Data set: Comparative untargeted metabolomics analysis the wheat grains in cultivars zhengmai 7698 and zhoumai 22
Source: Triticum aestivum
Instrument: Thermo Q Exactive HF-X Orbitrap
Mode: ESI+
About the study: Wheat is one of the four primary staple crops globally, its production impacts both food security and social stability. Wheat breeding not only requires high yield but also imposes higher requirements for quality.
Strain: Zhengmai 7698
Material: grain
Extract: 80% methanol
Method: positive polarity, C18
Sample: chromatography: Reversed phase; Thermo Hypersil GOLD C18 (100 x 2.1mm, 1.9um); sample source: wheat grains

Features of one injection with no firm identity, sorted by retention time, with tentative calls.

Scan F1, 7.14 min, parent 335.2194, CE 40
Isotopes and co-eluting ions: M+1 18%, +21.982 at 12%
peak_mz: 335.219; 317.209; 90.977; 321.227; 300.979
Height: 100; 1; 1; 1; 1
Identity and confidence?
Tentative composition C18H32NaO4+.

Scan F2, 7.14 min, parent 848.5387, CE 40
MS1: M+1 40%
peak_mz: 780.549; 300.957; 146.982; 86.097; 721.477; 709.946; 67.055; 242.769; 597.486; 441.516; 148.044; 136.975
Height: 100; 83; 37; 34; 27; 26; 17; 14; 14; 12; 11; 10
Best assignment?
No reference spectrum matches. No formula scored well. Fragments with one fitting formula: 86.097 C5H12N+, 67.055 C5H7+.

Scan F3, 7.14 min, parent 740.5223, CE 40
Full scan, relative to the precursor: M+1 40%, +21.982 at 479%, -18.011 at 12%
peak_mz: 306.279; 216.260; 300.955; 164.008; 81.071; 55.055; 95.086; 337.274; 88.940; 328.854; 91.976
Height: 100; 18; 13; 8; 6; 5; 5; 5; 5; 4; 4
ann: C20H36NO+; -; -; -; C6H9+; C4H7+; C7H11+; C21H37O3+; -; -; -
Identity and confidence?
[M+H]+ of C41H74NO8P; a weak lead is LNAPE 18:2/N-18:2, CCCCCC=CCC=CCCCCCCCC(=O)NCCOP(=O)(O)OCC(O)COC(=O)CCCCCCCC=CCC=CCCCCC or something close to it.
Candidates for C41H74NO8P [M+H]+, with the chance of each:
LNAPE 18:2/N-18:2, CCCCCC=CCC=CCCCCCCCC(=O)NCCOP(=O)(O)OCC(O)COC(=O)CCCCCCCC=CCC=CCCCCC: 0.55
something else: 0.45

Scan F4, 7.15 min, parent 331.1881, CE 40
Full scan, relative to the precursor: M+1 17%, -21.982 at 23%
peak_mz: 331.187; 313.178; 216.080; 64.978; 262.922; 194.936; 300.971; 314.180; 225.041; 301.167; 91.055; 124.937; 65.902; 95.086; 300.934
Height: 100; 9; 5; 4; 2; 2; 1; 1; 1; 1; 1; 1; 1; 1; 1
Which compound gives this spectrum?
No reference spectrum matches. No formula scored well. Losses from the precursor: H2O to 313.178. Fragments with one fitting formula: 95.086 C7H11+, 91.055 C7H7+.

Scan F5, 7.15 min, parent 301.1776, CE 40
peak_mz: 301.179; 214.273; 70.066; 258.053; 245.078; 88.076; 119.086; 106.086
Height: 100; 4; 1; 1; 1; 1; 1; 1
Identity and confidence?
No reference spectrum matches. No formula scored well. Fragments with one fitting formula: 119.086 C9H11+, 106.086 C4H12NO2+, 88.076 C4H10NO+, 70.066 C4H8N+. The spectrum may be mixed.

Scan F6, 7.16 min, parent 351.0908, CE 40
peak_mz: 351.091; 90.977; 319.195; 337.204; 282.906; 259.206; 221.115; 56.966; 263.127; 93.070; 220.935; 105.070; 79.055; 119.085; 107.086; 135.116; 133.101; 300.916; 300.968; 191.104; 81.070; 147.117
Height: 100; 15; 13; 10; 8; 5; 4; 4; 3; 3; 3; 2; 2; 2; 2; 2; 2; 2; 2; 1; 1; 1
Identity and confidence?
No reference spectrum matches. No formula scored well. Fragments with one fitting formula: 147.117 C11H15+, 133.101 C10H13+, 119.085 C9H11+, 107.086 C8H11+, 105.070 C8H9+, 93.070 C7H9+, 81.070 C6H9+, 79.055 C6H7+. The spectrum may be mixed.

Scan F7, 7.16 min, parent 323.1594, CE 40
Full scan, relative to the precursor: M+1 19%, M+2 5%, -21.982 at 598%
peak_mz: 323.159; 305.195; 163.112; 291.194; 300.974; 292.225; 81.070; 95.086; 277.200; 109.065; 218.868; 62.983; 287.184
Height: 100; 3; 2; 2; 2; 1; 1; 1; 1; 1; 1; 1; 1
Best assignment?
Tentative composition C16H23N2O5+. The call may need more than this one scan.

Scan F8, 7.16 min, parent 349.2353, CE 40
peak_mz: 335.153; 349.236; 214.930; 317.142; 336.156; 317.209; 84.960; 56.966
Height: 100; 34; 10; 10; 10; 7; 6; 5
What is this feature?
Tentative composition C19H34NaO4+. A better scan would help confirm this. Some main peaks are unassigned, so the spectrum may be mixed. The spectrum may be mixed.

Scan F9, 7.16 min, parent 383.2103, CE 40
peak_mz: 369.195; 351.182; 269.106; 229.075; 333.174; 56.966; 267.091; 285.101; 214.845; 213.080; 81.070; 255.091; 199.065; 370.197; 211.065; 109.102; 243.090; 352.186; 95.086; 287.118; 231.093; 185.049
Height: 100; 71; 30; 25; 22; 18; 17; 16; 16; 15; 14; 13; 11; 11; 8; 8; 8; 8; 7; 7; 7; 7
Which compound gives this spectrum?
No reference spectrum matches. No formula scored well. Fragments with one fitting formula: 109.102 C8H13+, 95.086 C7H11+, 81.070 C6H9+. The spectrum may be mixed.

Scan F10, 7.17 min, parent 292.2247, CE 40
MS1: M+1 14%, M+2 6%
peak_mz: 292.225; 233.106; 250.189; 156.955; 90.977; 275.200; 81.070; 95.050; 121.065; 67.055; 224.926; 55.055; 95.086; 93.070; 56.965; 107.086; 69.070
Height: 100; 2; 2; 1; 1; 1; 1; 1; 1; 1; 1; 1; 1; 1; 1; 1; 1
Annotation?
Composition C16H31NNaO2+; not identified further. This ion alone may not settle the call.

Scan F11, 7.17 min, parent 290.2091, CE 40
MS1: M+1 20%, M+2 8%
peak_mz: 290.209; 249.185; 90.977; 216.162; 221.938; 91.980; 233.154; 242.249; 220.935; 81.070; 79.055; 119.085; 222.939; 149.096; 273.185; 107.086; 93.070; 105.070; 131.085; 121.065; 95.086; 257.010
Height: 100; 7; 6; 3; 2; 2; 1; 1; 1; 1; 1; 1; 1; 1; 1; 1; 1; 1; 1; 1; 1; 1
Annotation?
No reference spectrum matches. No formula scored well. Fragments with one fitting formula: 107.086 C8H11+, 95.086 C7H11+, 93.070 C7H9+, 81.070 C6H9+, 79.055 C6H7+.

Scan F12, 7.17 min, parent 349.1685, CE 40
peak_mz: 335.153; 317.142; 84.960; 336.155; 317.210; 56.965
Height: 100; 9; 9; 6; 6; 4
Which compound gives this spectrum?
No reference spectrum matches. Tentative formulas, best first: C18H26N2O3P+ (49% of fragment height). The spectrum may be mixed.

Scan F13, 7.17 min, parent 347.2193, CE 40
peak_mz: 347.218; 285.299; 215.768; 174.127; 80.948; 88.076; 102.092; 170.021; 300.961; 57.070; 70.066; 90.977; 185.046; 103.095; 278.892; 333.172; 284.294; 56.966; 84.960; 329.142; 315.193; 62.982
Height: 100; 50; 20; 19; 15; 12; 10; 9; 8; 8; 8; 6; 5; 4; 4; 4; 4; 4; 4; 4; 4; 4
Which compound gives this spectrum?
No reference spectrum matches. No formula scored well. Fragments with one fitting formula: 102.092 C5H12NO+, 88.076 C4H10NO+, 70.066 C4H8N+, 57.070 C4H9+. The spectrum may be mixed.

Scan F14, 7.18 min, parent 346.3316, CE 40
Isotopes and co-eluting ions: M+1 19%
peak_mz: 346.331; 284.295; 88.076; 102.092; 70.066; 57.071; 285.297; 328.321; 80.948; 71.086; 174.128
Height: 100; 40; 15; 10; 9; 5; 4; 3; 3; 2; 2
ann: C20H44NO3+ precursor; C18H38NO+; C4H10NO+; C5H12NO+; C4H8N+; C4H9+; -; C20H42NO2+; -; C5H11+; -
What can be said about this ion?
[M+H]+ of C20H43NO3; a weak lead is 2-[2-(2-hydroxyethoxy)ethyl-tetradecylamino]ethanol, CCCCCCCCCCCCCCN(CCO)CCOCCO or something close to it.
Candidates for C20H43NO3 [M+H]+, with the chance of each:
2-[2-(2-hydroxyethoxy)ethyl-tetradecylamino]ethanol, CCCCCCCCCCCCCCN(CCO)CCOCCO: 0.53
something else: 0.47

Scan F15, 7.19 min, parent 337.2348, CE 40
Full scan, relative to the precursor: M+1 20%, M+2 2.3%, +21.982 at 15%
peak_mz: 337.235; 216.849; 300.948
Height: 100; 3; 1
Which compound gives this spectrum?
Composition C18H34NaO4+; not identified further. This ion alone may not settle the call.
